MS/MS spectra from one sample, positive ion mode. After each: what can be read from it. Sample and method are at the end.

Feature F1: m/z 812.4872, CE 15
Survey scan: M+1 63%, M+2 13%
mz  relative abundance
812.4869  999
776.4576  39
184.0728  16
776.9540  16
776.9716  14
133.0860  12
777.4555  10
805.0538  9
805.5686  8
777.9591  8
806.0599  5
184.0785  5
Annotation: Losses from the precursor: H2O + NH3 to 777.4555. Low-mass fragments fit 133.0860 C6H13O3+. Retention 97 s.

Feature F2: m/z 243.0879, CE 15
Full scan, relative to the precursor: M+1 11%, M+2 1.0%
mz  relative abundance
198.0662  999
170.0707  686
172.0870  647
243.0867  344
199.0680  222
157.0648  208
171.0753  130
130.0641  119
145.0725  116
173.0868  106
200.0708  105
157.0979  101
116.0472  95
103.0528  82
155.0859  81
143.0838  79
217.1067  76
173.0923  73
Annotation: Tentatively lumichrome, Cc1cc2nc3[nH]c(=O)[nH]c(=O)c3nc2cc1C (C12H10N4O2, [M+H]+). Confidence 0.56. Retention 113 s.
Ranked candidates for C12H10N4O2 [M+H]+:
  lumichrome, Cc1cc2nc3[nH]c(=O)[nH]c(=O)c3nc2cc1C (56%)
  other (44%)
Peak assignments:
  m/z 172.0870 C10H10N3+ loss of C2HNO2
  m/z 198.0662 C11H8N3O+ loss of CH3NO
  m/z 243.0867 C12H11N4O2+ precursor

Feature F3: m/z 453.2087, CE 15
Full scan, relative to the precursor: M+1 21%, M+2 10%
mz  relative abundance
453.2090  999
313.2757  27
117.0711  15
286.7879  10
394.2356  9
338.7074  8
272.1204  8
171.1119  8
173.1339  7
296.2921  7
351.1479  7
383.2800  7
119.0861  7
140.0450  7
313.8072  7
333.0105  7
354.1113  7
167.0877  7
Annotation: Low-mass fragments fit 119.0861 C9H11+. Retention 184 s.

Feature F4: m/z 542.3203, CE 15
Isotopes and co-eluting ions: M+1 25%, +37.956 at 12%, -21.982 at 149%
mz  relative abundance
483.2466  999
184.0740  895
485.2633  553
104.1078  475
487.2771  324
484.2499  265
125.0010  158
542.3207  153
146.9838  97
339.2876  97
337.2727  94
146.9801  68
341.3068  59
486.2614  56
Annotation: Composition C26H50NNaO7P+; not identified further. Retention 244 s.

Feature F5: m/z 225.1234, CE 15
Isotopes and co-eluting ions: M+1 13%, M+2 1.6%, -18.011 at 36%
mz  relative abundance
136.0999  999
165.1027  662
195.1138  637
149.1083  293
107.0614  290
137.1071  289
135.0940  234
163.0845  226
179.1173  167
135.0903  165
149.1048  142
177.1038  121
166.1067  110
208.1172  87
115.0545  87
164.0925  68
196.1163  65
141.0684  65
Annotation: Ion formula probably C11H17N2O3+. Confidence 0.76. Retention 307 s.
Peak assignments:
  m/z 107.0614 C6H7N2+
  m/z 115.0545 C9H7+
  m/z 136.0999 C8H12N2+•
  m/z 137.1071 C8H13N2+ loss of C3H4O3
  m/z 149.1083 C9H13N2+ loss of C2H4O3
  m/z 165.1027 C9H13N2O+ loss of C2H4O2
  m/z 177.1038 C10H13N2O+ loss of CH4O2
  m/z 195.1138 C10H15N2O2+ loss of CH2O

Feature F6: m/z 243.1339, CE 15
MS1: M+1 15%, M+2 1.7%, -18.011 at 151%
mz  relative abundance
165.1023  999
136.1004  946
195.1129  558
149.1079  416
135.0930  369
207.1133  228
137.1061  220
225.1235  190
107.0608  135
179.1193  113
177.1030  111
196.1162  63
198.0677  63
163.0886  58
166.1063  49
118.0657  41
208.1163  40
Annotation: Ion formula probably C11H19N2O4+. This ion alone may not settle the call. Confidence 0.69. Retention 316 s.
Peak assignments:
  m/z 107.0608 C6H7N2+
  m/z 118.0657 C8H8N+
  m/z 135.0930 C8H11N2+
  m/z 136.1004 C8H12N2+•
  m/z 149.1079 C9H13N2+ loss of C2H6O4
  m/z 165.1023 C9H13N2O+ loss of C2H6O3
  m/z 177.1030 C10H13N2O+ loss of CH6O3
  m/z 179.1193 C10H15N2O+ loss of CH2O2 + H2O
  m/z 195.1129 C10H15N2O2+ loss of CH4O2
  m/z 207.1133 C11H15N2O2+ loss of 2 H2O
  m/z 225.1235 C11H17N2O3+ loss of H2O

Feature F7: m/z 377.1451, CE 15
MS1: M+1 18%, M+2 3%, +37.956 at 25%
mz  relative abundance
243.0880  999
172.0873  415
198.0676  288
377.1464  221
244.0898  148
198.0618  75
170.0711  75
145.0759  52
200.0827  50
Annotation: Tentatively Riboflavin, Cc1cc2nc3c(=O)[nH]c(=O)nc-3n(CC(O)C(O)C(O)CO)c2cc1C (C17H20N4O6, [M+H]+). Likely class: Pteridines and derivatives. Confidence 0.60. Retention 318 s.
Ranked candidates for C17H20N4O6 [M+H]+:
  Riboflavin, Cc1cc2nc3c(=O)[nH]c(=O)nc-3n(CC(O)C(O)C(O)CO)c2cc1C (60%)
  other (40%)
Peak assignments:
  m/z 145.0759 C9H9N2+
  m/z 170.0711 C10H8N3+
  m/z 172.0873 C10H10N3+
  m/z 198.0676 C11H8N3O+
  m/z 200.0827 C11H10N3O+
  m/z 377.1464 C17H21N4O6+ precursor

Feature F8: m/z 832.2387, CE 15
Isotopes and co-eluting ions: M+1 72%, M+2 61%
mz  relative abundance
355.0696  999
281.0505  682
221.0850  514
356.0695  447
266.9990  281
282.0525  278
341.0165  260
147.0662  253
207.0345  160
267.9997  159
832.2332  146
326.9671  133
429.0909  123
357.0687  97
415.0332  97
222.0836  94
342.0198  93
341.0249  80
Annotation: Low-mass fragments fit 147.0662 C6H11O4+. Retention 335 s.

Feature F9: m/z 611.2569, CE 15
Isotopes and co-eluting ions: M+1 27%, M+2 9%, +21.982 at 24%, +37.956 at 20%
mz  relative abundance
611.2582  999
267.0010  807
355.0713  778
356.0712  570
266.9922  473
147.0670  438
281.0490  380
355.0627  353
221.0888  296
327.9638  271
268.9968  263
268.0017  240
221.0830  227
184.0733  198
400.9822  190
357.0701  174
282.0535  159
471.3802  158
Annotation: Low-mass fragments fit 147.0670 C7H7N4+. Retention 360 s.

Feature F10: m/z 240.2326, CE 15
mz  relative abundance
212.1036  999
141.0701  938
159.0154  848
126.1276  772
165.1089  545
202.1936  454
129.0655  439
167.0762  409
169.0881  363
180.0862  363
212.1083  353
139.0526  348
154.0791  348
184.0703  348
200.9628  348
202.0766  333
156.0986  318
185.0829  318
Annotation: Not annotated. The spectrum may be mixed. Retention 375 s.

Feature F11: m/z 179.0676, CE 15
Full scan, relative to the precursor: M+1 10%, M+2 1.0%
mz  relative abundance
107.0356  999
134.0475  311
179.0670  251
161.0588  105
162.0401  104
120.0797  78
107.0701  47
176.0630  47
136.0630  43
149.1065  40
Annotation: Ion formula probably C6H7N6O+. This scan alone may not settle the call. Confidence 0.75. Retention 403 s.
Ranked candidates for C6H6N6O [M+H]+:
  N-methyl-N-(7H-purin-6-yl)nitrous amide, CN(N=O)c1ncnc2nc[nH]c12 (10%)
  6-amino-4H-purine-2-carboxamide, NC(=O)C1=NC2N=CN=C2C(N)=N1 (4%)
  6-amino-7H-purine-8-carboxamide, NC(=O)c1nc2ncnc(N)c2[nH]1 (3%)
  other (83%)
Peak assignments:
  m/z 107.0356 C4H3N4+ loss of C2H4N2O
  m/z 134.0475 C5H4N5+ loss of CH3NO
  m/z 136.0630 C5H6N5+ loss of HNCO
  m/z 179.0670 C6H7N6O+ precursor

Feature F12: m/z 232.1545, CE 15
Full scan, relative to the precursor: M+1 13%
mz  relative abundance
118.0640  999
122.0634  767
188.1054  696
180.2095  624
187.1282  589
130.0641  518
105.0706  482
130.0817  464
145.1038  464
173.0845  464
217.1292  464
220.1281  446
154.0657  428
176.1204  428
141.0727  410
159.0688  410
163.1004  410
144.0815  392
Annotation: Ion formula probably C11H22NO4+. This scan alone may not settle the call. Some main peaks are unassigned, so the spectrum may be mixed. Retention 406 s.

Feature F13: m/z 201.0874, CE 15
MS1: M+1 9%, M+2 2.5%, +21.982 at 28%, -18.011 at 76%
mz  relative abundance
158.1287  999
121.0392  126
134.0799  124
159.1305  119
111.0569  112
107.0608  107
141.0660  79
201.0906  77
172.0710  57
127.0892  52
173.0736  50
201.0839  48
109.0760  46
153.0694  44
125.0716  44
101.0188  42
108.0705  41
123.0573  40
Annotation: Composition C8H13N2O4+; not identified further. This scan alone may not settle the call. Some main peaks are unassigned, so the spectrum may be mixed. Retention 526 s.

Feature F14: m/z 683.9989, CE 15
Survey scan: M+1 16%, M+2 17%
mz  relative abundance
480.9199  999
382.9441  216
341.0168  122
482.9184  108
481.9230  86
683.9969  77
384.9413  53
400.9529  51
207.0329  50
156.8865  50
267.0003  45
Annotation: Reads as inorganic or metal-containing ion. Confidence 0.80. Retention 657 s.

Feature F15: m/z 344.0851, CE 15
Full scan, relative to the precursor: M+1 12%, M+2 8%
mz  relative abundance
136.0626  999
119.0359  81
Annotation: Low-mass fragments fit 136.0626 C5H6N5+, 119.0359 C5H3N4+. Retention 669 s.

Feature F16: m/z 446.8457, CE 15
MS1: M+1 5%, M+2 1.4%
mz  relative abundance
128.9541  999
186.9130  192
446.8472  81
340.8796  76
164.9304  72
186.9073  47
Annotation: Reads as inorganic or metal-containing ion. Confidence 0.80. Retention 691 s.

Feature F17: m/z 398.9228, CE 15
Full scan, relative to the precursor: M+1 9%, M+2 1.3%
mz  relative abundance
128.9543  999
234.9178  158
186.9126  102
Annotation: Reads as inorganic or metal-containing ion. This scan alone may not settle the call. Confidence 0.78. Retention 695 s.

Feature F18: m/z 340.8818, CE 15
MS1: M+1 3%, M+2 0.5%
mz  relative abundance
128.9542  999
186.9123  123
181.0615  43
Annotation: Reads as inorganic or metal-containing ion. Confidence 0.80. Retention 696 s.

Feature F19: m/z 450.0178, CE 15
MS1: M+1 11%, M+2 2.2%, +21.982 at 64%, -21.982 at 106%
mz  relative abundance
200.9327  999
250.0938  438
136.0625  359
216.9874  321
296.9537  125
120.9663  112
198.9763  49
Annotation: Likely Adenosine 5'-diphosphate, Nc1ncnc2c1ncn2C1OC(COP(=O)(O)OP(=O)(O)O)C(O)C1O (C10H15N5O10P2, [M+Na]+). Retention 706 s.

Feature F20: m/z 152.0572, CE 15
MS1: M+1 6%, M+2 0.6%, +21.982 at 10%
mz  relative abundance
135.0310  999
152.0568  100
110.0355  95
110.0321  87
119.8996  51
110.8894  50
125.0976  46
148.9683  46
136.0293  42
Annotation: Losses from the precursor: NH3 to 135.0310. Low-mass fragments fit 135.0310 C5H3N4O+, 110.0355 C4H4N3O+. Retention 727 s.

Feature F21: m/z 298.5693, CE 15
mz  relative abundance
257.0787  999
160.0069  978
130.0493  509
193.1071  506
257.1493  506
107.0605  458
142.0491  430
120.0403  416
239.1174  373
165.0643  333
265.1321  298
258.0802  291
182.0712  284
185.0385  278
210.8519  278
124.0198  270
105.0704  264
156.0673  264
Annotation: Unassigned. Retention 758 s.

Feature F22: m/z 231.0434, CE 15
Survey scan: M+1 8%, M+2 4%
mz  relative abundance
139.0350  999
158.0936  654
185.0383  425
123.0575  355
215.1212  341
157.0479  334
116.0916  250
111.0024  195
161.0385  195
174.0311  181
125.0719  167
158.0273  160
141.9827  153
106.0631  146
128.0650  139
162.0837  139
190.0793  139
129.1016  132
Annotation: Losses from the precursor: CH2O2 to 185.0383. Low-mass fragments fit 125.0719 C6H9N2O+. Retention 759 s.

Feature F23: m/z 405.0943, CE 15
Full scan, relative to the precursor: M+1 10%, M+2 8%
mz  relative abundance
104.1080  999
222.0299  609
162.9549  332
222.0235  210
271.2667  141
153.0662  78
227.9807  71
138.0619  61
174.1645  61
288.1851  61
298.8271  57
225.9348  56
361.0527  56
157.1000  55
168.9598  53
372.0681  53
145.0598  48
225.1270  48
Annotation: Low-mass fragments fit 153.0662 C7H9N2O2+, 104.1080 C5H14NO+. Retention 791 s.

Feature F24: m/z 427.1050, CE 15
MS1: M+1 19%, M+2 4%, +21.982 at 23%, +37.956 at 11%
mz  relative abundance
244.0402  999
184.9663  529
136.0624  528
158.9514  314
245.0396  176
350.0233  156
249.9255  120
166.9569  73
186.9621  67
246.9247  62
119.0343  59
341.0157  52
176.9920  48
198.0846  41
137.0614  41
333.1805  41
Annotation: Low-mass fragments fit 136.0624 C5H6N5+, 119.0343 C4H7O4+. Retention 793 s.

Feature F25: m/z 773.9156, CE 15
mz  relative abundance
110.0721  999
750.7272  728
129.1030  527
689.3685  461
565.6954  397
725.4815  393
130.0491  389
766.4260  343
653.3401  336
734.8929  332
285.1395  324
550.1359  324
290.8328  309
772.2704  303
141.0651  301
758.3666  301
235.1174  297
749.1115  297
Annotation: Low-mass fragments fit 129.1030 C6H13N2O+, 110.0721 C5H8N3+. The spectrum may be mixed. Retention 797 s.

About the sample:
Acquired on: Waters SYNAPT G2-S
